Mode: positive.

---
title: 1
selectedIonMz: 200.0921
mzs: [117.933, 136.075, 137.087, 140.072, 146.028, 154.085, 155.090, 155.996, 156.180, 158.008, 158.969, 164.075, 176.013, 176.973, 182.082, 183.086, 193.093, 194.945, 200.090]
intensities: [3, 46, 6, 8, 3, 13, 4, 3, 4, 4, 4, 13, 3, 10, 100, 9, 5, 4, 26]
assignment: [null, "C8H10NO+ (CH2O2 + H2O lost)", null, null, null, null, null, null, null, null, null, null, null, null, "C9H12NO3+ (H2O lost)", null, null, null, "precursor"]
Interpretation: Ion formula probably C9H14NO4+. A better scan would help confirm this. Eluted at 126 s.

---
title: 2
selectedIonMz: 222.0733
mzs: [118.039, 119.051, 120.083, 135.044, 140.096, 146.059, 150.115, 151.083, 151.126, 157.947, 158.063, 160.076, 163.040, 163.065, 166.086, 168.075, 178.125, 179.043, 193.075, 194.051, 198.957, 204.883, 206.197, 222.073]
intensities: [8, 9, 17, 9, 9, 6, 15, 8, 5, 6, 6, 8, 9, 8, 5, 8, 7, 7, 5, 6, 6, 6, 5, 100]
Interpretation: Ion formula probably C9H13NNaO4+. Another ion of the same compound would help confirm this. Eluted at 127 s.

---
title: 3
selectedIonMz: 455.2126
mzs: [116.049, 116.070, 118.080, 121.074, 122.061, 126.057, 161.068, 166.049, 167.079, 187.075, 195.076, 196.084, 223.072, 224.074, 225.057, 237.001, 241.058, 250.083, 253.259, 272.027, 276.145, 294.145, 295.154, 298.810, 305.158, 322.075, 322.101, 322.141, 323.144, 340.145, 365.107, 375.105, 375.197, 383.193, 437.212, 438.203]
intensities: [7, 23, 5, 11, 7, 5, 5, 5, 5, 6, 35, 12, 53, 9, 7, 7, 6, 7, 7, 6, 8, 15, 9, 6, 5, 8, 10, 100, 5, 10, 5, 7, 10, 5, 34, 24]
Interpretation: By mass alone: 116.070 C5H10NO2+, 116.049 C8H6N+. Eluted at 135 s.

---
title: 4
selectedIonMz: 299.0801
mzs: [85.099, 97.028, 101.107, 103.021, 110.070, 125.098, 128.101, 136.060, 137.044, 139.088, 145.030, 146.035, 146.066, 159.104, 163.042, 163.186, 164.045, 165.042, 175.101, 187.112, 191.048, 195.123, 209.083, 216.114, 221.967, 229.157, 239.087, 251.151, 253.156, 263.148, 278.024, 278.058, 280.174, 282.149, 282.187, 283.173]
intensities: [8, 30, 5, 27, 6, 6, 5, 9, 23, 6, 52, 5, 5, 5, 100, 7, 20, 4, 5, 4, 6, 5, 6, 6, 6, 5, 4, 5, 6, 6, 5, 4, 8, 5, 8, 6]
assignment: [null, "C5H5O2+", null, "C4H7OS+ (C7H8N4O3 lost)", "C5H8N3+ (C6H7NO4S lost)", null, null, "C4H10NO4+ (C7H5N3S lost)", null, null, null, null, null, null, "C6H11O3S+ (C5H4N4O lost)", null, null, null, null, null, "C6H11N2O3S+ (C5H4N2O lost)", "C9H15N4O+ (C2O3S lost)", null, null, null, null, null, null, null, null, null, null, null, null, null, null]
Interpretation: Tentatively 5'-Methylthioinosine, CSCC1OC(n2cnc3c(=O)[nH]cnc32)C(O)C1O (C11H14N4O4S, [M+H]+). Eluted at 138 s.
Candidates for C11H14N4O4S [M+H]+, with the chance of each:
- 5'-Methylthioinosine, CSCC1OC(n2cnc3c(=O)[nH]cnc32)C(O)C1O 0.51
- CSC1OC(Cn2cnc3c(=O)[nH]cnc32)C(O)C1O 0.16
- other 0.33

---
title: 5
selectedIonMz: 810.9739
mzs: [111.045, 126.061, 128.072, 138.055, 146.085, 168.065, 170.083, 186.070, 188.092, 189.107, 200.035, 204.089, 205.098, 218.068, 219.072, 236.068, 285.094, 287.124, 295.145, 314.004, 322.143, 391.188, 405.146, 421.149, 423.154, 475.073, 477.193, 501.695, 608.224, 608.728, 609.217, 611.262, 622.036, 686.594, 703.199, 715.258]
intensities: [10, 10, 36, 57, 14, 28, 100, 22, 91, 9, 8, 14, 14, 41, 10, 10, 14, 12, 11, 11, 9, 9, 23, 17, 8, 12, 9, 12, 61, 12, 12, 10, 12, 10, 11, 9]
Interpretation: By mass alone: 168.065 C8H10NO3+, 138.055 C7H8NO2+. Eluted at 139 s.

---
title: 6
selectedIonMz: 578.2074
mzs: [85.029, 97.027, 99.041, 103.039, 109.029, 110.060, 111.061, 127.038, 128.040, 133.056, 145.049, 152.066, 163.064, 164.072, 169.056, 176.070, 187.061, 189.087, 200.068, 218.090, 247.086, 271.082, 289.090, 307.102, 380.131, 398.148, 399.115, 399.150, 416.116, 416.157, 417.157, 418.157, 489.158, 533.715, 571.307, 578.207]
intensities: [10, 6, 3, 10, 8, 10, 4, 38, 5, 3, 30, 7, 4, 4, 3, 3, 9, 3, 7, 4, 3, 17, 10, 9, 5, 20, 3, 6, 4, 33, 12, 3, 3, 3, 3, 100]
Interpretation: By mass alone: 110.060 C6H8NO+, 109.029 C6H5O2+, 103.039 C4H7O3+, 85.029 C4H5O2+. Eluted at 140 s.

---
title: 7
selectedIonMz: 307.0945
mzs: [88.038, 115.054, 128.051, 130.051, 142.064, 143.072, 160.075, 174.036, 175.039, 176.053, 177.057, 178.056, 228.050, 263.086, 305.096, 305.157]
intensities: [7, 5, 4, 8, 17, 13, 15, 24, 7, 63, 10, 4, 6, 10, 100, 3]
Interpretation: Ion formula probably C17H16NaO4+. Another ion of the same compound would help confirm this. Some main peaks are unassigned, so the spectrum may be mixed. Eluted at 158 s.

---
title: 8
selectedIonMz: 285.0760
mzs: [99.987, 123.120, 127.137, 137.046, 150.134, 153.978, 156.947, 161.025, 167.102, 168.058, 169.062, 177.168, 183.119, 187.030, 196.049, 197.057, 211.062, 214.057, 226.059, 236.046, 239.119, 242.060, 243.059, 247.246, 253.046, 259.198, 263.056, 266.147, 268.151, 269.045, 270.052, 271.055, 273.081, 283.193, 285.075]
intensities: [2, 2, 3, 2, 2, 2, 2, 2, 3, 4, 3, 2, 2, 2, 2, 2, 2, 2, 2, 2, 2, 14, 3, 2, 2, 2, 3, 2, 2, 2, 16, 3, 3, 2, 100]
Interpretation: Composition C16H13O5+; not identified further. Eluted at 222 s.

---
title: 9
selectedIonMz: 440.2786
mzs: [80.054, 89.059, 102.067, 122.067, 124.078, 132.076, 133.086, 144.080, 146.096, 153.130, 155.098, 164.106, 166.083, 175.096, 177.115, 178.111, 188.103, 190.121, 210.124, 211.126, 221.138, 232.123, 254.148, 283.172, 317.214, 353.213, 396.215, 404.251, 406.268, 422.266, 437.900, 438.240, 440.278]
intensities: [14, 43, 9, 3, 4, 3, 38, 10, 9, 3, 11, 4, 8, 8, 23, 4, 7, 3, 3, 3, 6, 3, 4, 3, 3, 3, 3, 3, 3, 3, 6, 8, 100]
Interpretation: By mass alone: 146.096 C10H12N+, 144.080 C10H10N+, 133.086 C6H13O3+. Eluted at 228 s.

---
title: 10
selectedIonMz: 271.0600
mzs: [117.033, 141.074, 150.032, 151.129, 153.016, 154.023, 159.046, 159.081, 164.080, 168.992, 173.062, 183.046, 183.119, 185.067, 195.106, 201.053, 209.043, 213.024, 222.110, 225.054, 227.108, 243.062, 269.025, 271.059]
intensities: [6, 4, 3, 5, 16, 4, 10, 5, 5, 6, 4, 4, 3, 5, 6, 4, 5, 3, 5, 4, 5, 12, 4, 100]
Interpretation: Ion formula probably C15H11O5+. Eluted at 244 s.

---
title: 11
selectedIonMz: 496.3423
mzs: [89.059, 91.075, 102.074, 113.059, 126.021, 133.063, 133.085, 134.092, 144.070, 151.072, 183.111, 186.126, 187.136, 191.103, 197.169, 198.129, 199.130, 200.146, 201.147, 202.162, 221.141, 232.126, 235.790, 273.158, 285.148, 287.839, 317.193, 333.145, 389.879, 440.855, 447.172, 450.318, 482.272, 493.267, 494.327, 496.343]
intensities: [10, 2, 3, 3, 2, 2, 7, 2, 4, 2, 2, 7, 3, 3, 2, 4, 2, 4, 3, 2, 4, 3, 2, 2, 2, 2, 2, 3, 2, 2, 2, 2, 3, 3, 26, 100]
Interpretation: By mass alone: 113.059 C6H9O2+, 91.075 C4H11O2+. Eluted at 245 s.

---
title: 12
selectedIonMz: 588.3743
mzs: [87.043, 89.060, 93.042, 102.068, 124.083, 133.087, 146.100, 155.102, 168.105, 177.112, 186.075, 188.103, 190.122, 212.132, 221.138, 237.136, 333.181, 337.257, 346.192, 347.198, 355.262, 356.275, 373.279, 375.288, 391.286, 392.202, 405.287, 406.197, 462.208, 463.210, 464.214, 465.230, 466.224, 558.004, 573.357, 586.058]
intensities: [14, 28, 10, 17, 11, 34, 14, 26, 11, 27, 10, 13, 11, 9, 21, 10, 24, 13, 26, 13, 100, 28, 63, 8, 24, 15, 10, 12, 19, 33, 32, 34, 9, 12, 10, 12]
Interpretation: Ion formula probably C30H54NO10+. Eluted at 263 s.

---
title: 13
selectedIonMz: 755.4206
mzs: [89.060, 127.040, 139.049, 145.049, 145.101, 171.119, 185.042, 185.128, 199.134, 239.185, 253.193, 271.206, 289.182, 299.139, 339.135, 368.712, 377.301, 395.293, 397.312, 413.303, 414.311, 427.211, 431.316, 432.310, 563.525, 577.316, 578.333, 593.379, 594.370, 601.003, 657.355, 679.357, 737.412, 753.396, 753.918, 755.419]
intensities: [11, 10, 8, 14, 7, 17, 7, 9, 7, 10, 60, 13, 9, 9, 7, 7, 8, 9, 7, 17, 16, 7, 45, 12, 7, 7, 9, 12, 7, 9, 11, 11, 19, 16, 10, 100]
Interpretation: Composition C39H63O14+; not identified further. A better scan would help confirm this. Eluted at 282 s.

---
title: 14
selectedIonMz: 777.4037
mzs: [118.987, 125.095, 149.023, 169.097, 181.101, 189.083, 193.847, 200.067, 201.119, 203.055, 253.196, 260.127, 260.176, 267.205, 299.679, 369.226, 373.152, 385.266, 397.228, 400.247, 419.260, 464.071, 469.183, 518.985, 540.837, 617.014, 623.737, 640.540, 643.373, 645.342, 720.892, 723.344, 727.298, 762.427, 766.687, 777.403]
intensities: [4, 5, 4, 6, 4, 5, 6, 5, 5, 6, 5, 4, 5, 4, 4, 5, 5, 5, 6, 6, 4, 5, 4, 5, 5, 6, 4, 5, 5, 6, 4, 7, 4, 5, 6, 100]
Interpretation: Composition C39H62NaO14+; not identified further. Another ion of the same compound would help confirm this. Eluted at 283 s.

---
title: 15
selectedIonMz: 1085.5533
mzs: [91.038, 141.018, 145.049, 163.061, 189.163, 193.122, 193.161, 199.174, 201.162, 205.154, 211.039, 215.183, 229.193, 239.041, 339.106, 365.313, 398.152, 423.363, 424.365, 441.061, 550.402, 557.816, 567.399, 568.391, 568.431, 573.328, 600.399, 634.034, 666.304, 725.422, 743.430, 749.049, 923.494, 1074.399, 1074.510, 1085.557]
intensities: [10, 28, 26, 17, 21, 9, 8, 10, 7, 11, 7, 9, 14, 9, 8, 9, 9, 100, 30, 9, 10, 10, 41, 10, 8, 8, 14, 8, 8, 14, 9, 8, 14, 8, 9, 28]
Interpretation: Composition C54H85O22+; not identified further. Eluted at 301 s.

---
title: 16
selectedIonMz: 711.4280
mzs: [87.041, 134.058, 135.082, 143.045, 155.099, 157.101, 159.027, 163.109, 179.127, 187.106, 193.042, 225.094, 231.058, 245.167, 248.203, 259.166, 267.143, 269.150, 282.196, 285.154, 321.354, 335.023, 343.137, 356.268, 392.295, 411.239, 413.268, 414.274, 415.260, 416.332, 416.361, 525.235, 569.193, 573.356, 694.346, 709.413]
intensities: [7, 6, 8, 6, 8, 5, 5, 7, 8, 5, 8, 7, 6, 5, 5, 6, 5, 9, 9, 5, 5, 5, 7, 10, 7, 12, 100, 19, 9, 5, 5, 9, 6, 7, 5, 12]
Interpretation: By mass alone: 157.101 C12H13+, 143.045 C5H7N2O3+. Eluted at 302 s.

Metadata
Source: Homo sapiens
MS platform: maXis impact HD
Extract: 90% ethanol-water
Method: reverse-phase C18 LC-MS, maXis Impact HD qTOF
Material: stool (fecal swab)
Data set: American Gut Phase 1 - Metabolomics
Keywords: human, stool, fecal, metabolome
